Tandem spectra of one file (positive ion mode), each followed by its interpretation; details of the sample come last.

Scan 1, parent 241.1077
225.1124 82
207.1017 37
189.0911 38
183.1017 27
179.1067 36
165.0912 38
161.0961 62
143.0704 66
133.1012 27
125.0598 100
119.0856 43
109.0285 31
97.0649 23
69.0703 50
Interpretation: Small ions: 143.0704 C7H11O3+, 133.1012 C10H13+, 125.0598 C7H9O2+, 119.0856 C9H11+, 109.0285 C6H5O2+, 97.0649 C6H9O+, 69.0703 C5H9+. Retention time: 122 s.

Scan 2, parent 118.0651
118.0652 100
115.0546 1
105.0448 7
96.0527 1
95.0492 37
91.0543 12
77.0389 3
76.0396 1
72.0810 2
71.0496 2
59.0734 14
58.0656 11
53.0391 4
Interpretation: Composition C8H8N+; not identified further. Possibly formed in the source. Retention time: 127 s.

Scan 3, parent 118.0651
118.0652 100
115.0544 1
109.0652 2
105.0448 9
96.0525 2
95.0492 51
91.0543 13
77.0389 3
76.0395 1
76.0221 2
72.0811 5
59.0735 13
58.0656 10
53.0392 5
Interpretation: Composition C8H8N+; not identified further. Retention time: 106 s.

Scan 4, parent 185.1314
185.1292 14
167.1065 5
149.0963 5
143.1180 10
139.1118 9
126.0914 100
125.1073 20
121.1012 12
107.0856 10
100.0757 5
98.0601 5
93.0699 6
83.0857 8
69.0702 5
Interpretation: Ion C9H17N2O2+, likely [M+H]+ of C9H16N2O2; structure open. Retention time: 135 s.
Annotated peaks: m/z 185.1292 C9H17N2O2+ precursor; m/z 143.1180 C7H15N2O+; m/z 126.0914 C7H12NO+; m/z 125.1073 C7H13N2+; m/z 107.0856 C8H11+; m/z 100.0757 C5H10NO+; m/z 98.0601 C5H8NO+; m/z 93.0699 C7H9+; m/z 83.0857 C6H11+; m/z 69.0702 C5H9+

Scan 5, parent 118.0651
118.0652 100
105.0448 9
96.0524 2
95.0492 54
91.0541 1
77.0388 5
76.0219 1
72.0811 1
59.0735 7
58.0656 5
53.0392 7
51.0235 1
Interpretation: Ion formula probably C8H8N+. Retention time: 96 s.

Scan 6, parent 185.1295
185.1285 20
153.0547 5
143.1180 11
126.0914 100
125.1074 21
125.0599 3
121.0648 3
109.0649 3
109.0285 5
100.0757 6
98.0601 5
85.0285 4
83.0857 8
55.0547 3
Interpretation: Ion C9H17N2O2+, likely [M+H]+ of C9H16N2O2; structure open. Retention time: 95 s.
Ranked candidates for C9H16N2O2 [M+H]+: N-[3-(2-oxopyrrolidin-1-yl)propyl]acetamide, CC(=O)NCCCN1CCCC1=O: 35%; something else: 65%
Annotated peaks: m/z 185.1285 C9H17N2O2+ precursor; m/z 143.1180 C7H15N2O+; m/z 126.0914 C7H12NO+; m/z 125.1074 C7H13N2+; m/z 100.0757 C5H10NO+; m/z 98.0601 C5H8NO+; m/z 83.0857 C6H11+

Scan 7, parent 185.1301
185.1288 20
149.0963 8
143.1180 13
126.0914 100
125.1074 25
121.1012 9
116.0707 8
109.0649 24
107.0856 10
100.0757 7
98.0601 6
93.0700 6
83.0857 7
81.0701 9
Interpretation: Small ions: 143.1180 C7H15N2O+, 126.0914 C7H12NO+, 125.1074 C7H13N2+, 121.1012 C9H13+, 116.0707 C5H10NO2+, 109.0649 C7H9O+, 107.0856 C8H11+, 100.0757 C5H10NO+, 98.0601 C5H8NO+, 93.0700 C7H9+, 83.0857 C6H11+, 81.0701 C6H9+. Retention time: 121 s.

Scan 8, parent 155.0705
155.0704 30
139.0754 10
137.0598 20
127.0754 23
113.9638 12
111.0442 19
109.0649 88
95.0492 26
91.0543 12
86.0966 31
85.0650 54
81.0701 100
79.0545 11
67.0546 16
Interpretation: Neutral losses: CO to 127.0754, CH2O2 to 109.0649, C2H4O2 to 95.0492, C2H2O3 to 81.0701. Small ions: 127.0754 C7H11O2+, 111.0442 C6H7O2+, 109.0649 C7H9O+, 95.0492 C6H7O+, 91.0543 C7H7+, 85.0650 C5H9O+, 81.0701 C6H9+, 79.0545 C6H7+, 67.0546 C5H7+. Retention time: 115 s.

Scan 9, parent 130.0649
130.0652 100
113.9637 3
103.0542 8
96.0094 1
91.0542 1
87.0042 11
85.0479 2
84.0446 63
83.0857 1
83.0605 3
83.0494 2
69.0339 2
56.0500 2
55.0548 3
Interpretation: Composition C9H8N+; not identified further. Another ion of the same compound would help confirm this. Retention time: 125 s.

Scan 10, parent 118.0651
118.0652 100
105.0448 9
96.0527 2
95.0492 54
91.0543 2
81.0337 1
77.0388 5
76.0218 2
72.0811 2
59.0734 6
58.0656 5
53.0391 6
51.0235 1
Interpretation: Ion formula probably C8H8N+. Retention time: 85 s.

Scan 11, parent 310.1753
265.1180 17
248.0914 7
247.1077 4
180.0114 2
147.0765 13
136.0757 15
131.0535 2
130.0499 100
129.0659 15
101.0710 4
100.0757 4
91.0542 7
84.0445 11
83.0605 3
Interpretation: Ion formula probably C15H24N3O4+. Class: Carboxylic acids and derivatives. Retention time: 91 s.
Annotated peaks: m/z 265.1180 C13H17N2O4+; m/z 247.1077 C13H15N2O3+; m/z 147.0765 C5H11N2O3+; m/z 136.0757 C8H10NO+; m/z 130.0499 C5H8NO3+; m/z 129.0659 C5H9N2O2+; m/z 91.0542 C7H7+; m/z 84.0445 C4H6NO+

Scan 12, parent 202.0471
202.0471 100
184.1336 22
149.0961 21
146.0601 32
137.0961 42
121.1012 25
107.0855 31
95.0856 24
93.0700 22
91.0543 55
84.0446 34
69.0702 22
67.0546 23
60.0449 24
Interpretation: Small ions: 93.0700 C7H9+, 91.0543 C7H7+, 84.0446 C4H6NO+, 67.0546 C5H7+, 60.0449 C2H6NO+. Often a marker: 91.0543 (benzyl or tropylium), 84.0446 (glutamate or glutamine fragment); isomers are possible. Retention time: 90 s.

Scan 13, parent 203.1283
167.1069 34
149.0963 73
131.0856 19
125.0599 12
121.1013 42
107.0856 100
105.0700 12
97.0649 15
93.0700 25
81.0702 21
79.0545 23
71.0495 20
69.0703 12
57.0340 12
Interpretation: Neutral losses: 2 H2O to 167.1069, 3 H2O to 149.0963. Small ions: 97.0649 C6H9O+, 81.0702 C6H9+, 71.0495 C4H7O+, 69.0703 C5H9+, 57.0340 C3H5O+. Retention time: 117 s.

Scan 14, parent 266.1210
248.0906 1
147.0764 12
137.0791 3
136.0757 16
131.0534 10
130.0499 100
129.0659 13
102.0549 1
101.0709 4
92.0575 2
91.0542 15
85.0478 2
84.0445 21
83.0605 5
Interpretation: Tentatively Phenylacetylglutamine, NC(=O)CCC(NC(=O)Cc1ccccc1)C(=O)O (C13H16N2O4, [M+H]+). The selected precursor is its M+1 isotope peak. Retention time: 104 s.

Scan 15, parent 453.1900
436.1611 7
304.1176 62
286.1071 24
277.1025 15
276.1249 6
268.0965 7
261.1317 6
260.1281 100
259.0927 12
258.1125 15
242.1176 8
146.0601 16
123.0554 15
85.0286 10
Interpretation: Small ions: 123.0554 C6H7N2O+, 85.0286 C4H5O2+. Retention time: 132 s.

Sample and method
Sample origin: Homo sapiens
MS platform: Q Exactive
Preparation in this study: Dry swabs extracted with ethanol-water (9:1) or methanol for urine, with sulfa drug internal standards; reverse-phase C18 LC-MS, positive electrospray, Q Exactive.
Run details: method: C18 positive ESI, Q Exactive; clinical group: healthy; material: urine; extract: methanol
Dataset: Amerindians UrbanizationGradient
Repository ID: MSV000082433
